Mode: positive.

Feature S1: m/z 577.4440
577.444,999 (precursor)
575.396,21
490.392,21
489.395,106
468.418,73
467.410,183
383.316,56 (C21H44NaO4+)
377.270,30
355.284,65 (C19H40NaO4+)
327.252,51 (C17H36NaO4+)
321.203,87
300.227,48
299.220,130 (C15H32NaO4+)
271.192,31 (C15H27O4+)
155.143,54
152.966,29
87.977,26
Annotation: Likely formula C33H62O6 ([M+Na]+, ion C33H62NaO6+). Likely class: Glycerolipids. Retention 705 s.

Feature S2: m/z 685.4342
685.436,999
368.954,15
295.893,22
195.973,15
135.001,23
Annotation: Ion formula probably C42H63NaO4P+. This ion alone may not settle the call. Retention 703 s.

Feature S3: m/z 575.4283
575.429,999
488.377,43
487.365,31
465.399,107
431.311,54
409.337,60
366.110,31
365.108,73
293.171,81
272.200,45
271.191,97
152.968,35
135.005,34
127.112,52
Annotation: Ion formula C33H60NaO6+; adduct and structure open. A better scan would help confirm this. Retention 675 s.

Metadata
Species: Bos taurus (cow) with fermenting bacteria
MS platform: maXis
Method: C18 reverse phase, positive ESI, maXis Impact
Extract: ethanol-water (19:1)
Brand: homemade (Horizon milk+Kroger yogurt)
Material: milk with yogurt culture
Study: Sytem wide MS class 2018 Food group 4 milk yogurt
